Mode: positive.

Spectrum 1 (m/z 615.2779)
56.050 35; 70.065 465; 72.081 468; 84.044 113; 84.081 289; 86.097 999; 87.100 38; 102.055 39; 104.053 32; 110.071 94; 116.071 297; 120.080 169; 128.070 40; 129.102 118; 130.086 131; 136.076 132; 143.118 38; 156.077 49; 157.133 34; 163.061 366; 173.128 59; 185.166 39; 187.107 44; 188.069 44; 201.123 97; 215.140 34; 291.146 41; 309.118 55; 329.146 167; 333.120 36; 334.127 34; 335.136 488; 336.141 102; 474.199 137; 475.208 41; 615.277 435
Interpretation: Fragments with one fitting formula: 116.071 C5H10NO2+, 86.097 C5H12N+, 84.081 C5H10N+, 84.044 C4H6NO+, 72.081 C4H10N+, 70.065 C4H8N+. Commonly read as 86.097 (leucine or isoleucine immonium), 84.081 (lysine or pipecolate immonium), 70.065 (proline immonium), though other structures fit. RT 165 s.

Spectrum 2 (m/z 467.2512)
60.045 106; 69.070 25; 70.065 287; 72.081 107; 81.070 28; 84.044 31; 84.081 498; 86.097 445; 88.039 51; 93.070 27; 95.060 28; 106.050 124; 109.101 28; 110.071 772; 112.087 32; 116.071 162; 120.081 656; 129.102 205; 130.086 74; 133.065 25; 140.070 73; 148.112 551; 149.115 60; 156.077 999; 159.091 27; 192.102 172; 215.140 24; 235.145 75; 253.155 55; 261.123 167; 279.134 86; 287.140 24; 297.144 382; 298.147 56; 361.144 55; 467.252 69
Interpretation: Fragments with one fitting formula: 148.112 C10H14N+, 116.071 C5H10NO2+, 106.050 C3H8NO3+, 88.039 C3H6NO2+, 86.097 C5H12N+, 84.081 C5H10N+, 72.081 C4H10N+, 70.065 C4H8N+, 60.045 C2H6NO+. Commonly read as 84.081 (lysine or pipecolate immonium), 70.065 (proline immonium), though other structures fit. RT 166 s.

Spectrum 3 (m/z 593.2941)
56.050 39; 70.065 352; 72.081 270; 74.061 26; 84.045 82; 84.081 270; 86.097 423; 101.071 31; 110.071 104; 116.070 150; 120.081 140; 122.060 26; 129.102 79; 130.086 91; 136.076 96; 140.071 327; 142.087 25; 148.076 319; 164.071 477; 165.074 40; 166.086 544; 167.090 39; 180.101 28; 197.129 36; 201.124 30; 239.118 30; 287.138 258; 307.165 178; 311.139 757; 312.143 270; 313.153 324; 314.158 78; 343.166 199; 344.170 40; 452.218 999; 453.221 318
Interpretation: Ion C32H41N4O7+, likely [M+H]+ of C32H40N4O7; structure open. RT 166 s.
Fragment ions: m/z 70.065 C4H8N+; m/z 72.081 C4H10N+; m/z 84.045 C4H6NO+; m/z 84.081 C5H10N+; m/z 86.097 C5H12N+; m/z 110.071 C5H8N3+; m/z 116.070 C5H10NO2+; m/z 129.102 C6H13N2O+; m/z 136.076 C8H10NO+; m/z 140.071 C7H10NO2+; m/z 148.076 C9H10NO+; m/z 164.071 C9H10NO2+; m/z 166.086 C9H12NO2+; m/z 287.138 C16H19N2O3+; m/z 307.165 C16H23N2O4+; m/z 311.139 C18H19N2O3+; m/z 313.153 C18H21N2O3+; m/z 343.166 C19H23N2O4+; m/z 452.218 C25H30N3O5+ (loss of C7H11NO2)

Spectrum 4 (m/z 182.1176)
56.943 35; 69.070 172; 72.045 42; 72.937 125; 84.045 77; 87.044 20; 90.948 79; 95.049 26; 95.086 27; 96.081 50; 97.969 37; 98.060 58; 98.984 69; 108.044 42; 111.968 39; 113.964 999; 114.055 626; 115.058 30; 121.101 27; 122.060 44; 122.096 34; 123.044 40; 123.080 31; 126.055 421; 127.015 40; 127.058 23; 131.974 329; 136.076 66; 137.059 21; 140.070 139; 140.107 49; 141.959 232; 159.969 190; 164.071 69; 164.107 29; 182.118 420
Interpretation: Tentative composition C10H16NO2+. A better scan would help confirm this. Much of the strong signal is not assigned to this ion. RT 166 s.

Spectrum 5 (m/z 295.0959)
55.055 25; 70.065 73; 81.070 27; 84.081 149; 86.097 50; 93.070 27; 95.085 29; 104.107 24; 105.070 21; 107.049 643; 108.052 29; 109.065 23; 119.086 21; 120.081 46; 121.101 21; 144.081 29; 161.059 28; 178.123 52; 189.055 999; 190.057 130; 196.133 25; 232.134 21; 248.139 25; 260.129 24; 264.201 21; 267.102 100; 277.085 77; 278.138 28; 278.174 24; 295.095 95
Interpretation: Neutral losses: CO to 267.102. Fragments with one fitting formula: 86.097 C5H12N+, 84.081 C5H10N+, 70.065 C4H8N+. RT 167 s.

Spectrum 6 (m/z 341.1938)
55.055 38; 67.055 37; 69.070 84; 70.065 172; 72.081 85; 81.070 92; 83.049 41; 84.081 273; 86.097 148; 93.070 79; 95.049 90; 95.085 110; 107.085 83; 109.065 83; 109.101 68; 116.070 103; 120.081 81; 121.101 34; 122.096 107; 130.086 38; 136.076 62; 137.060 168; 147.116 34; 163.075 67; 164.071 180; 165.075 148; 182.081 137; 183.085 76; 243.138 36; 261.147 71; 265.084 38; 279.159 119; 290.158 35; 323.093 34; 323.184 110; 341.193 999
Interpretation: Neutral losses: H2O to 323.184. Fragments with one fitting formula: 122.096 C8H12N+, 121.101 C9H13+, 116.070 C5H10NO2+, 109.101 C8H13+, 107.085 C8H11+, 95.085 C7H11+, 93.070 C7H9+, 86.097 C5H12N+, 84.081 C5H10N+, 81.070 C6H9+, 72.081 C4H10N+, 70.065 C4H8N+, 69.070 C5H9+, 67.055 C5H7+, 55.055 C4H7+. Commonly read as 86.097 (leucine or isoleucine immonium), 84.081 (lysine or pipecolate immonium), 70.065 (proline immonium), though other structures fit. RT 167 s.

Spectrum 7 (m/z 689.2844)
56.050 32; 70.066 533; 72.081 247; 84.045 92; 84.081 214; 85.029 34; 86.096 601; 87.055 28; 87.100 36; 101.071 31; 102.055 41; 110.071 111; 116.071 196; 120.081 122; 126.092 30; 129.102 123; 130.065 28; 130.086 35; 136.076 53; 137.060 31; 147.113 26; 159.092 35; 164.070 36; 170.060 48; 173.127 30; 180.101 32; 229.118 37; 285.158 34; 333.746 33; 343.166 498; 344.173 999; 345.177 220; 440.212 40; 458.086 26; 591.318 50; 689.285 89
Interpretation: Fragments with one fitting formula: 116.071 C5H10NO2+, 86.096 C5H12N+, 84.081 C5H10N+, 84.045 C4H6NO+, 72.081 C4H10N+, 70.066 C4H8N+. Commonly read as 86.096 (leucine or isoleucine immonium), 84.081 (lysine or pipecolate immonium), 70.066 (proline immonium), though other structures fit. RT 167 s.

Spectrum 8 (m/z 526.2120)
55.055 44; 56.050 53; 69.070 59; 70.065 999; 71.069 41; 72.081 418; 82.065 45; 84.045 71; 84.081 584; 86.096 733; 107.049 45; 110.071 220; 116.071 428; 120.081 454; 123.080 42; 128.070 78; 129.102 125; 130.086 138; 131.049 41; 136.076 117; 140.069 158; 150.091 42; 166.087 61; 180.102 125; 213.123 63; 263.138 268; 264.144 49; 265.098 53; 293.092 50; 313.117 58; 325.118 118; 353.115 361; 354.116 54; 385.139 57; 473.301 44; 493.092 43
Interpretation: Fragments with one fitting formula: 116.071 C5H10NO2+, 86.096 C5H12N+, 84.081 C5H10N+, 84.045 C4H6NO+, 72.081 C4H10N+, 70.065 C4H8N+, 69.070 C5H9+, 56.050 C3H6N+. Commonly read as 86.096 (leucine or isoleucine immonium), 84.081 (lysine or pipecolate immonium), 70.065 (proline immonium), though other structures fit. RT 167 s.

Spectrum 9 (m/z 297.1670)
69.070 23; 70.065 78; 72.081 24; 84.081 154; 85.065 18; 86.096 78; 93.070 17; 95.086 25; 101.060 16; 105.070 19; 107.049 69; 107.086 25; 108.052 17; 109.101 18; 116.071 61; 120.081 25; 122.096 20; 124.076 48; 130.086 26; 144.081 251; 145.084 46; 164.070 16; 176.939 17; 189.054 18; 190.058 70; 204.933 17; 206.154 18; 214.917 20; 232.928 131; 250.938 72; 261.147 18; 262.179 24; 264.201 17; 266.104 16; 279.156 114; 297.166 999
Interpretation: Neutral losses: H2O to 279.156. Fragments with one fitting formula: 144.081 C10H10N+, 122.096 C8H12N+, 116.071 C5H10NO2+, 109.101 C8H13+, 107.086 C8H11+, 105.070 C8H9+, 95.086 C7H11+, 93.070 C7H9+, 86.096 C5H12N+, 84.081 C5H10N+, 72.081 C4H10N+, 70.065 C4H8N+, 69.070 C5H9+. Commonly read as 86.096 (leucine or isoleucine immonium), 84.081 (lysine or pipecolate immonium), 70.065 (proline immonium), though other structures fit. RT 168 s.

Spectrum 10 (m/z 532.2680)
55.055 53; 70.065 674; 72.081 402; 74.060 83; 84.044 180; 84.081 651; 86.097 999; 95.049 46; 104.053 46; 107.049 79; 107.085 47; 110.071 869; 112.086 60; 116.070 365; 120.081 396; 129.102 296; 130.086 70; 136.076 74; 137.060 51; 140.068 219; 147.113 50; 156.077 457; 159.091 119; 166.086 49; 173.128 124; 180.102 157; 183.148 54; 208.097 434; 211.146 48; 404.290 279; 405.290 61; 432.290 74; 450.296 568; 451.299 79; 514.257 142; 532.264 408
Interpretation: Neutral losses: H2O to 514.257. Candidate ion formulas, none certain: C28H39KN5O3+ 0.54; C24H42N3O8S+ 0.45. Top candidate: [M+K]+ of C28H39N5O3. If C28H39KN5O3+: assigned ions: 514.257 C28H37KN5O2+, 405.290 C27H37N2O+, 211.146 C11H24KO+, 180.102 C10H14NO2+, 173.128 C8H17N2O2+, 166.086 C9H12NO2+, 159.091 C10H11N2+, 156.077 C6H10N3O2+, 147.113 C6H15N2O2+, 137.060 C8H9O2+, 136.076 C8H10NO+, 129.102 C6H13N2O+, 116.070 C5H10NO2+, 112.086 C5H10N3+, 110.071 C5H8N3+, 107.085 C8H11+, 107.049 C7H7O+, 95.049 C6H7O+, 86.097 C5H12N+, 84.081 C5H10N+, 84.044 C4H6NO+, 74.060 C3H8NO+, 72.081 C4H10N+, 70.065 C4H8N+, 55.055 C4H7+. RT 168 s.

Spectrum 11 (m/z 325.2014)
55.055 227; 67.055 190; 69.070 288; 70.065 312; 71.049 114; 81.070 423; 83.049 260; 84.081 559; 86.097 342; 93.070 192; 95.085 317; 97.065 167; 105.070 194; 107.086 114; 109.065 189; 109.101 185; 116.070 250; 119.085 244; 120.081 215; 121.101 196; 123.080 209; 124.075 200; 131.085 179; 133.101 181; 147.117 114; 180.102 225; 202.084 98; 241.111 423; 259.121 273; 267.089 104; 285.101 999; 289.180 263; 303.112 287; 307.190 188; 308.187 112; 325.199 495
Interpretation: Neutral losses: H2O to 307.190, 2 H2O to 289.180. Fragments with one fitting formula: 147.117 C11H15+, 133.101 C10H13+, 131.085 C10H11+, 121.101 C9H13+, 119.085 C9H11+, 116.070 C5H10NO2+, 109.101 C8H13+, 107.086 C8H11+, 105.070 C8H9+, 95.085 C7H11+, 93.070 C7H9+, 86.097 C5H12N+, 84.081 C5H10N+, 81.070 C6H9+, 70.065 C4H8N+, 69.070 C5H9+, 67.055 C5H7+, 55.055 C4H7+. Commonly read as 86.097 (leucine or isoleucine immonium), 84.081 (lysine or pipecolate immonium), 70.065 (proline immonium), though other structures fit. RT 168 s.

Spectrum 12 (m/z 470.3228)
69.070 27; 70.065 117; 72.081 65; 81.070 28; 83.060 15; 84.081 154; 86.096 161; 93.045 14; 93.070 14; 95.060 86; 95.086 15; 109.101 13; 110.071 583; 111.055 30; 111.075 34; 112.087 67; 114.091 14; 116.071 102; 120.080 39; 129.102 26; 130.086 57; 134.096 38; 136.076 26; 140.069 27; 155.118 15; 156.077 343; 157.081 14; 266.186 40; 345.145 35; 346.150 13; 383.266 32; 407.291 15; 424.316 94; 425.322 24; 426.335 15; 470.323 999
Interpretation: Neutral losses: CH2O2 to 424.316. Fragments with one fitting formula: 134.096 C9H12N+, 116.071 C5H10NO2+, 111.055 C5H7N2O+, 95.060 C5H7N2+, 86.096 C5H12N+, 84.081 C5H10N+, 72.081 C4H10N+, 70.065 C4H8N+. Commonly read as 86.096 (leucine or isoleucine immonium), 84.081 (lysine or pipecolate immonium), 70.065 (proline immonium), though other structures fit. Candidate ion formulas, none certain: C24H44N3O6+ 0.30. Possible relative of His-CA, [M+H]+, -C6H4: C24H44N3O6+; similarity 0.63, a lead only. RT 169 s.

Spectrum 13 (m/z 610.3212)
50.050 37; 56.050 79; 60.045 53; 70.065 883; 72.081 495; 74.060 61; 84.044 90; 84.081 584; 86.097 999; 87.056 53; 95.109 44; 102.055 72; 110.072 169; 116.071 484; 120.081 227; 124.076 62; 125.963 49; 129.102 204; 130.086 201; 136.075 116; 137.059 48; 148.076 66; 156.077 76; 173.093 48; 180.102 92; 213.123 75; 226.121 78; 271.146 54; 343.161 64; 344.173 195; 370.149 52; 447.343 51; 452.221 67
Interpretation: Tentative composition C30H45N5NaO7+. This ion alone may not settle the call. RT 169 s.
Fragment ions: m/z 56.050 C3H6N+; m/z 60.045 C2H6NO+; m/z 70.065 C4H8N+; m/z 72.081 C4H10N+; m/z 74.060 C3H8NO+; m/z 84.044 C4H6NO+; m/z 84.081 C5H10N+; m/z 86.097 C5H12N+; m/z 87.056 C3H7N2O+; m/z 102.055 C4H8NO2+; m/z 110.072 C5H8N3+; m/z 116.071 C5H10NO2+; m/z 124.076 C7H10NO+; m/z 129.102 C6H13N2O+; m/z 136.075 C8H10NO+; m/z 137.059 C8H9O2+; m/z 148.076 C9H10NO+; m/z 173.093 C10H14NaO+; m/z 180.102 C10H14NO2+; m/z 213.123 C10H17N2O3+; m/z 447.343 C27H44N4Na+ (loss of C3HNO7)

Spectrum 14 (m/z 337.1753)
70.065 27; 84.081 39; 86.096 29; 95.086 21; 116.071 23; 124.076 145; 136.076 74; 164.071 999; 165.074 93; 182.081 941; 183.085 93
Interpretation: Ion C17H25N2O5+, likely [M+H]+ of C17H24N2O5; structure open. A better scan would help confirm this. RT 169 s.
Fragment ions: m/z 124.076 C7H10NO+; m/z 136.076 C8H10NO+; m/z 164.071 C9H10NO2+ (loss of C8H15NO3); m/z 182.081 C9H12NO3+ (loss of C8H13NO2)

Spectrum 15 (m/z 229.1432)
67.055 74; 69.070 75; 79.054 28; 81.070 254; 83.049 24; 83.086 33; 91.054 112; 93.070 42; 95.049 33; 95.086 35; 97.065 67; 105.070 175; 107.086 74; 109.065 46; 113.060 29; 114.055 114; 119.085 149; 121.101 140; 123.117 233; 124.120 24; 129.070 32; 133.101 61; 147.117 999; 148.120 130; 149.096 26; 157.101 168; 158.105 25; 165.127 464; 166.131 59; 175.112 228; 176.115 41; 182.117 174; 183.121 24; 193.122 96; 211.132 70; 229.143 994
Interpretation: Probably FA 12:2;O2, C12H20O4, as [M+H]+. RT 170 s.
Fragment ions: m/z 67.055 C5H7+ (loss of C7H14O4); m/z 69.070 C5H9+ (loss of C7H12O4); m/z 81.070 C6H9+ (loss of C6H12O4); m/z 91.054 C7H7+ (loss of C5H14O4); m/z 93.070 C7H9+ (loss of C5H12O4); m/z 97.065 C6H9O+ (loss of C6H12O3); m/z 105.070 C8H9+ (loss of C4H12O4); m/z 107.086 C8H11+ (loss of C4H10O4); m/z 109.065 C7H9O+ (loss of C5H12O3); m/z 119.085 C9H11+ (loss of C3H10O4); m/z 121.101 C9H13+ (loss of C3H8O4); m/z 123.117 C9H15+ (loss of C3H6O4); m/z 133.101 C10H13+ (loss of C2H8O4); m/z 147.117 C11H15+ (loss of CH6O4); m/z 157.101 C12H13+ (loss of H8O4); m/z 165.127 C11H17O+ (loss of CH2O2 + H2O); m/z 175.112 C12H15O+ (loss of 3 H2O); m/z 193.122 C12H17O2+ (loss of 2 H2O); m/z 211.132 C12H19O3+ (loss of H2O); m/z 229.143 precursor

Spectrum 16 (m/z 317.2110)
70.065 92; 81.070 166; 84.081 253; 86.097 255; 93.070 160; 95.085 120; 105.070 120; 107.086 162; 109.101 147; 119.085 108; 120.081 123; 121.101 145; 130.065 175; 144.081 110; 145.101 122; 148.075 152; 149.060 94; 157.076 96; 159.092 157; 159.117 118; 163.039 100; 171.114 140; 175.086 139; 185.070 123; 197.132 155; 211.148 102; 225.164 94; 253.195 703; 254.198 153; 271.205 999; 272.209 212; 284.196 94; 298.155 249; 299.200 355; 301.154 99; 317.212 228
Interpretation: Neutral losses: H2O to 299.200, CH2O2 to 271.205, CH2O2 + H2O to 253.195. Fragments with one fitting formula: 159.117 C12H15+, 145.101 C11H13+, 121.101 C9H13+, 119.085 C9H11+, 109.101 C8H13+, 107.086 C8H11+, 105.070 C8H9+, 95.085 C7H11+, 93.070 C7H9+, 86.097 C5H12N+, 84.081 C5H10N+, 81.070 C6H9+, 70.065 C4H8N+. Commonly read as 86.097 (leucine or isoleucine immonium), 84.081 (lysine or pipecolate immonium), though other structures fit. RT 170 s.

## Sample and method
Species: Mus musculus
MS platform: Q Exactive
Strain: C57BL/6N
Material: feces
Method: C18 UHPLC, Q Exactive, positive mode
Data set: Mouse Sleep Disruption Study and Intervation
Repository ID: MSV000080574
